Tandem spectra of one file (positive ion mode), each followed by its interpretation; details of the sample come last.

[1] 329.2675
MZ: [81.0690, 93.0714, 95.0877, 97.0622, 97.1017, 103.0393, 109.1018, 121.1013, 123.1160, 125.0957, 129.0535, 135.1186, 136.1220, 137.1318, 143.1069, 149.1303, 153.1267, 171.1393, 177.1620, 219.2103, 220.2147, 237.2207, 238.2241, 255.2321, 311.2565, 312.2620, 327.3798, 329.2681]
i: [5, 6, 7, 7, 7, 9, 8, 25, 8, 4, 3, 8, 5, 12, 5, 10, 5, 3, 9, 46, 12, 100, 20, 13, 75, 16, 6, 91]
ann: ["C6H9+", "C7H9+", null, null, "C7H13+", "C4H7O3+", "C8H13+", "C9H13+", "C9H15+", "C8H13O+", null, "C10H15+", null, "C10H17+", "C8H15O2+", null, "C10H17O+", null, "C13H21+", "C16H27+", null, "C16H29O+ loss of C3H8O3", null, "C16H31O2+ loss of C3H6O2", "C19H35O3+ loss of H2O", null, null, "C19H37O4+ (precursor)"]
Identity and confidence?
Probably MG 16:1, C19H36O4, as [M+H]+. Observed at 401 s.

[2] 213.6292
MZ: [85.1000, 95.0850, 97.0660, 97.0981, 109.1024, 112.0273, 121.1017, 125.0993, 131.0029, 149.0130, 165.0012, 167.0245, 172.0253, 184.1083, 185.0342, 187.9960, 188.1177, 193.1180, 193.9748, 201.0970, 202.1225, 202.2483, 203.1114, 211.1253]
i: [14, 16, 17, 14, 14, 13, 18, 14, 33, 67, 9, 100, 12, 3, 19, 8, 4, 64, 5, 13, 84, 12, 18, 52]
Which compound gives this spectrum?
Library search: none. No formula scored well. Observed at 401 s.

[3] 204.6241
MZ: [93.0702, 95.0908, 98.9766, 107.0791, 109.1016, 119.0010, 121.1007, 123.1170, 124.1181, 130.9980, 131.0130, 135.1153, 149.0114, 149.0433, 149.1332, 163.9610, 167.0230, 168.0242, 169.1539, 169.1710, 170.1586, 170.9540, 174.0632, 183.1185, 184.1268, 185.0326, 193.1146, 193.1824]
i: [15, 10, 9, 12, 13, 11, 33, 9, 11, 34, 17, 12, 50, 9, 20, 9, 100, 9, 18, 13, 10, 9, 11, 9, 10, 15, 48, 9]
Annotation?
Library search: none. No formula scored well. Observed at 401 s.

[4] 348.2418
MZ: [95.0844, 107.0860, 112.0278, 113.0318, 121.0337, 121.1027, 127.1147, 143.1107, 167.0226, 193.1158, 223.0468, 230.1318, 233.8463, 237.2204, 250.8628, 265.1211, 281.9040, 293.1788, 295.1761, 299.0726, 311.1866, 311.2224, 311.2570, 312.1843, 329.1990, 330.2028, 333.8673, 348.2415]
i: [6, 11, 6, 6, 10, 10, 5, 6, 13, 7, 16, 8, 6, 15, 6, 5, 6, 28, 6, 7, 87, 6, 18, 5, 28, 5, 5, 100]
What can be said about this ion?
Tentative composition C17H34NO6+. This spectrum alone may not be enough to confirm it. Some main peaks are unassigned, so the spectrum may be mixed. Observed at 401 s.

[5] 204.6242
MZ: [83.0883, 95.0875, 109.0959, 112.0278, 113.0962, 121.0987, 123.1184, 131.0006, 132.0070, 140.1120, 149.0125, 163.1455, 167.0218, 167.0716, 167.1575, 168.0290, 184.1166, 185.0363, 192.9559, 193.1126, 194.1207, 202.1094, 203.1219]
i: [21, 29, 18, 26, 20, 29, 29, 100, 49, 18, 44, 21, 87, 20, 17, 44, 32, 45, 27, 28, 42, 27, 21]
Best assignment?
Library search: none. No formula scored well. Observed at 402 s.

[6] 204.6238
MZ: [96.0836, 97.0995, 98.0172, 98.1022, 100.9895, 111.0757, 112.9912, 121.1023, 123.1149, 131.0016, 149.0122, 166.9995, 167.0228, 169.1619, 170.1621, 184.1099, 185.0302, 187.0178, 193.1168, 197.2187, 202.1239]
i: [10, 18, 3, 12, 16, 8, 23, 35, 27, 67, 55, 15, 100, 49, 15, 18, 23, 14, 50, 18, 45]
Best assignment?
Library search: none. No formula scored well. Observed at 404 s.

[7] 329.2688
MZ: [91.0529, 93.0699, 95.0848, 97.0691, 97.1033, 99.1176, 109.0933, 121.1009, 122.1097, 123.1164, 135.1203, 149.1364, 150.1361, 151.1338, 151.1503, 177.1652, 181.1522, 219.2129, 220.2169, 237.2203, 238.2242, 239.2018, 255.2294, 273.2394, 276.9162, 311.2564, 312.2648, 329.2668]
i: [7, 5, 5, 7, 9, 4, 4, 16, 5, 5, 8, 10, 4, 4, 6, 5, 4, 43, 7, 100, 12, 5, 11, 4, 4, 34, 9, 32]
ann: ["C7H7+", "C7H9+", "C7H11+", null, null, null, null, "C9H13+", null, "C9H15+", null, null, null, null, null, "C13H21+", null, "C16H27+", null, "C16H29O+ loss of C3H8O3", null, "C15H27O2+ loss of C4H10O2", "C16H31O2+ loss of C3H6O2", null, null, "C19H35O3+ loss of H2O", null, "C19H37O4+ (precursor)"]
Which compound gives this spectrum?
Probably MG 16:1, C19H36O4, as [M+H]+. Observed at 404 s.

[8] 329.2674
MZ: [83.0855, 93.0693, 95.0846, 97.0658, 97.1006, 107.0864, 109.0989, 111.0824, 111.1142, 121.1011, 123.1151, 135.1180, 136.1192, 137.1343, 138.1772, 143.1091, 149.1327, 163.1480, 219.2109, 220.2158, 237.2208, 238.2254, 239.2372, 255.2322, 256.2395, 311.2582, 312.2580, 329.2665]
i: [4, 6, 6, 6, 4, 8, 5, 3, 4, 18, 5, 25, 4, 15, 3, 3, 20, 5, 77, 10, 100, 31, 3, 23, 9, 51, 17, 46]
ann: [null, "C7H9+", "C7H11+", "C6H9O+", null, "C8H11+", null, null, null, "C9H13+", "C9H15+", "C10H15+", null, "C10H17+", null, null, "C11H17+", "C12H19+", "C16H27+", null, "C16H29O+ loss of C3H8O3", null, null, "C16H31O2+ loss of C3H6O2", null, "C19H35O3+ loss of H2O", null, "C19H37O4+ (precursor)"]
Annotation?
Probably MG 16:1, C19H36O4, as [M+H]+. Observed at 405 s.

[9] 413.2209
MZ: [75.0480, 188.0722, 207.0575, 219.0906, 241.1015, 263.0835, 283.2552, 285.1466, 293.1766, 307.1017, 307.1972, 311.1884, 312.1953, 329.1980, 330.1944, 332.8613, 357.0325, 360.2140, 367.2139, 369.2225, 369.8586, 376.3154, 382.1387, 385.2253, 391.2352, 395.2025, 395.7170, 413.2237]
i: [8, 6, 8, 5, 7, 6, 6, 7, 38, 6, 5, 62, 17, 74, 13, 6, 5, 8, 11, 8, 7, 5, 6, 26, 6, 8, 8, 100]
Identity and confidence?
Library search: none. No formula scored well. Mass differences fit CO to 385.2253, CH2O2 to 367.2139. Observed at 407 s.

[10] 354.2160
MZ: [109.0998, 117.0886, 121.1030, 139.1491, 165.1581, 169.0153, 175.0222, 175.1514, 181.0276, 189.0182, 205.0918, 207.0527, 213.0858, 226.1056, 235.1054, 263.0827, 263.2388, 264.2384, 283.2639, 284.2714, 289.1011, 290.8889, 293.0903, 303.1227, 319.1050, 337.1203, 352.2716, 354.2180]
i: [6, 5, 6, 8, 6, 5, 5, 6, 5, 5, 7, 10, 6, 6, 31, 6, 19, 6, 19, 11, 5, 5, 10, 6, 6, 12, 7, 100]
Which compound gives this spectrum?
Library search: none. No formula scored well. Small ions: 139.1491 C10H19+, 121.1030 C9H13+. Observed at 413 s.

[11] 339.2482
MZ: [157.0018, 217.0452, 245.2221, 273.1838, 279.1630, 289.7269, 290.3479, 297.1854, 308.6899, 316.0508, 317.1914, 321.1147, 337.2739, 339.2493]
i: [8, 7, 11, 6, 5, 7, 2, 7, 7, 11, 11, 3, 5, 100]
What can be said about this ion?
Tentative composition C18H36NaO4+. This ion alone may not settle the call. Observed at 413 s.

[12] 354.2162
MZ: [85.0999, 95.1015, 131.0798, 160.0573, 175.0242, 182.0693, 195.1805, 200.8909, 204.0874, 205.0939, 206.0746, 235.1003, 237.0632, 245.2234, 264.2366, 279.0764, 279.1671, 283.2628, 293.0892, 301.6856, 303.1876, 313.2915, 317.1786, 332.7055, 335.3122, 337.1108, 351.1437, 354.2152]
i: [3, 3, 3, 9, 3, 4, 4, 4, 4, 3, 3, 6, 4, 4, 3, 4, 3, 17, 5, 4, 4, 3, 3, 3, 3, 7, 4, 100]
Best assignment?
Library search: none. No formula scored well. Small ions: 131.0798 C5H11N2O2+, 85.0999 C6H13+. Observed at 417 s.

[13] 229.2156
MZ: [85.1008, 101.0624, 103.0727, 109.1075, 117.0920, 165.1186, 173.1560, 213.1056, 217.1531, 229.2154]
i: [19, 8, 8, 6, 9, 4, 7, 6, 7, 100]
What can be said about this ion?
Ion C14H29O2+, likely [M+H]+ of C14H28O2; structure open. Observed at 419 s.

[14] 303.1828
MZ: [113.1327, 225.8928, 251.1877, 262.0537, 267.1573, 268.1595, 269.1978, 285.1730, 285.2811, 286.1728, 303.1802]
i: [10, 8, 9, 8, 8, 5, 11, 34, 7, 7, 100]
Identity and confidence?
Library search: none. No formula scored well. Mass differences fit H2O to 285.1730. Small ions: 113.1327 C8H17+. Observed at 420 s.

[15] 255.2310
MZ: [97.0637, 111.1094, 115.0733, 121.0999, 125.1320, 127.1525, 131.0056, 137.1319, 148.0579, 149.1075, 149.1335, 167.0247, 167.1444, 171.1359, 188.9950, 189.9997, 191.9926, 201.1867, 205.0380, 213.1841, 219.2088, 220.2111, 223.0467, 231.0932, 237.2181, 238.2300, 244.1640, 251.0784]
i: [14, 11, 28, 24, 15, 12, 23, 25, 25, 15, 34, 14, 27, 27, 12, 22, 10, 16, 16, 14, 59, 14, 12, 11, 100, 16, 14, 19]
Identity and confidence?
Tentative composition C16H31O2+. Observed at 433 s.

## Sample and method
Species: Homo sapiens
Instrument: maXis
Method: C18 reverse phase, ESI positive, maXis
Extract: ethanol-water 1:1
Material: facial skin swab
Clinical group: healthy
Study: Shiseido skin samples
Repository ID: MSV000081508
